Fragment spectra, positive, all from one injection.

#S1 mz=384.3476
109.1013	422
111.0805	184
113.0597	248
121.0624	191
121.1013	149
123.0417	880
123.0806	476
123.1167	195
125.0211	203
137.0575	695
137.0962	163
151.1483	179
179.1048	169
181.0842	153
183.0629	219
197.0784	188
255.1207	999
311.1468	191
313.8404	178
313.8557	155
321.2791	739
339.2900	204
Losses from the precursor: C2H7N to 339.2900. Small ions: 151.1483 C11H19+, 137.0962 C9H13O+, 123.1167 C9H15+, 123.0806 C8H11O+, 121.1013 C9H13+, 113.0597 C6H9O2+, 111.0805 C7H11O+, 109.1013 C8H13+. No confident formula. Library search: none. Observed at 7.9 min.

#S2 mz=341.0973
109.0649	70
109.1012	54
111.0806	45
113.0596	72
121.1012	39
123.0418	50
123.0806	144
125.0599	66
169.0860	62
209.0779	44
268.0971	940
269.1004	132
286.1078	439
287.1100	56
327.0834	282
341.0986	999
Small ions: 125.0599 C7H9O2+, 123.0806 C8H11O+, 113.0596 C6H9O2+, 109.1012 C8H13+, 109.0649 C7H9O+. No confident formula. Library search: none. Observed at 6.2 min.

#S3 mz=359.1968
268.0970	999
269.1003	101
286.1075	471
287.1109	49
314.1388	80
Peaks explained: 314.1388 C18H20NO4+, 286.1075 C16H16NO4+. Best ion formula, uncertain: C20H27N2O4+. Some main peaks are unassigned, so the spectrum may be mixed. Observed at 6.3 min.

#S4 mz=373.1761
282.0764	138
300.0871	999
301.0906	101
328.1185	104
Losses from the precursor: C2H7N to 328.1185. Likely formula C20H24N2O5 ([M+H]+, ion C20H25N2O5+). A better scan would help confirm this. Confidence 0.85. Observed at 4.9 min.

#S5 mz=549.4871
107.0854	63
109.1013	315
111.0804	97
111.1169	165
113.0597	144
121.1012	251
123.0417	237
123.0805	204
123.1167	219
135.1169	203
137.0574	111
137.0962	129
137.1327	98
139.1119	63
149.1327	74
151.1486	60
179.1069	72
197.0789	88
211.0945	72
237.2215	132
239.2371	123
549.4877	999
Small ions: 137.0962 C9H13O+, 135.1169 C10H15+, 123.1167 C9H15+, 123.0805 C8H11O+, 121.1012 C9H13+, 113.0597 C6H9O2+, 111.1169 C8H15+, 109.1013 C8H13+. No confident formula. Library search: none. Observed at 8.5 min.

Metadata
MS platform: Q Exactive
Preparation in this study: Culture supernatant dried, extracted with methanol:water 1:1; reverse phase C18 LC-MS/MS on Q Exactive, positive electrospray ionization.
Run details: run type: pooled QC; method: C18 reverse phase, positive mode, Q Exactive
Title: Populus trees 153 microbial isolates
